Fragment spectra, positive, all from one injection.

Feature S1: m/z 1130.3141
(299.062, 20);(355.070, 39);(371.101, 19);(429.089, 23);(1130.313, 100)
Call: Reads as siloxane background ion. Confidence 0.95.

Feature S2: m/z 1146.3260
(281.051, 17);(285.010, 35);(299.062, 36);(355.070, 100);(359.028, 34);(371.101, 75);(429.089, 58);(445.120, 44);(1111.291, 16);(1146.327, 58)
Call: Precursor loses H2O + NH3 to 1111.291. No confident formula. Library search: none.

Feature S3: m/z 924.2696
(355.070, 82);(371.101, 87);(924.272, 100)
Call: Reads as siloxane background ion. Confidence 0.95.

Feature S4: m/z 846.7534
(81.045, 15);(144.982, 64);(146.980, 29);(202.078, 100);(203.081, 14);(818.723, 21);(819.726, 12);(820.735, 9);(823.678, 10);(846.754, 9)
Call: Best ion formula, uncertain: C53H100NO6+. Confidence 0.54.
Fragment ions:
- 846.754 = C53H100NO6+ precursor
- 818.723 = C51H96NO6+ loss of C2H4
- 202.078 = C16H10+•
- 146.980 = C3HNO6+•

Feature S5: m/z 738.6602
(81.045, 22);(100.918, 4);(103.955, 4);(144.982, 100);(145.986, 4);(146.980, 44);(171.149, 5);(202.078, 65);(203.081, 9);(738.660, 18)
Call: Ion formula C45H88NO6+; adduct and structure open. This scan alone may not settle the call.

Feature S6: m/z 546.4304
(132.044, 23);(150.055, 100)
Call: Best ion formula, uncertain: C37H56NO2+. Confidence 0.83.
Fragment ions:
- 150.055 = C8H8NO2+
- 132.044 = C8H6NO+
Chance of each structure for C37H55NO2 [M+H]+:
- CC(C)=CCCC(C)=CCCC(C)=CCCC(C)=CCCC(C)=CCCC(C)=CCc1cc(C(=O)O)ccc1N, p=0.14
- CC(C)=CCCC(C)=CCCC(C)=CCN(CC=C(C)CCC=C(C)CCC=C(C)C)c1cccc(C(=O)O)c1, p=0.04
- CCC(CCC(C)C1CCC2C3CC=C4CC(OC(=O)C=Cc5cccnc5)CCC4(C)C3CCC12C)C(C)C (in silico), p=0.03
- other, p=0.79

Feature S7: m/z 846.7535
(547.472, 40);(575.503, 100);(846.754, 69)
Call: Best ion formula, uncertain: C53H100NO6+.
Fragment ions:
- 846.754 = C53H100NO6+ precursor
- 575.503 = C37H67O4+
- 547.472 = C35H63O4+

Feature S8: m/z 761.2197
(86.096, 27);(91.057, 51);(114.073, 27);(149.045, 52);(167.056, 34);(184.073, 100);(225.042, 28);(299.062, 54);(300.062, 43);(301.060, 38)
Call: Fragments with one fitting formula: 149.045 C5H9O5+, 86.096 C5H12N+. No confident formula. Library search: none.

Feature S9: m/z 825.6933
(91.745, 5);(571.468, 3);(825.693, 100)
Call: Ion formula C51H94NaO6+; adduct and structure open. Another ion of the same compound would help confirm this.

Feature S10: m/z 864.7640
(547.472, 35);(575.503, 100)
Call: C53H102NO7+; most likely C53H98O7 as [M+NH4]+. No structure assigned. Likely class: Glycerolipids. Confidence 1.00.
Fragment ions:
- 575.503 = C37H67O4+
- 547.472 = C35H63O4+

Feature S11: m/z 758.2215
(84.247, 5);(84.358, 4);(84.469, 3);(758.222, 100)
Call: Reads as siloxane background ion. This scan alone may not settle the call. Confidence 0.93.

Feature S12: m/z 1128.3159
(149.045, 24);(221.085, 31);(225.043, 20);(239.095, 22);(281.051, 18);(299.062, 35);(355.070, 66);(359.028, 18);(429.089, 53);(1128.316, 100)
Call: Fragments with one fitting formula: 149.045 C5H9O5+. No confident formula. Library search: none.

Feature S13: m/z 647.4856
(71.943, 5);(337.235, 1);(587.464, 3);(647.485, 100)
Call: Ion formula C37H68NaO7+; adduct and structure open. This scan alone may not settle the call.

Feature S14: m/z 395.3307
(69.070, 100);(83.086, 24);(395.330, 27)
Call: Best ion formula, uncertain: C28H43O+. Confidence 0.73.
Fragment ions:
- 395.330 = C28H43O+ precursor
- 83.086 = C6H11+
- 69.070 = C5H9+

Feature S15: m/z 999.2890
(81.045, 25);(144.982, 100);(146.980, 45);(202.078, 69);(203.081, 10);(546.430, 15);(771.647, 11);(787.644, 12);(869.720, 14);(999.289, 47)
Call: Fragments with one fitting formula: 81.045 C4H5N2+. No confident formula. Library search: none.
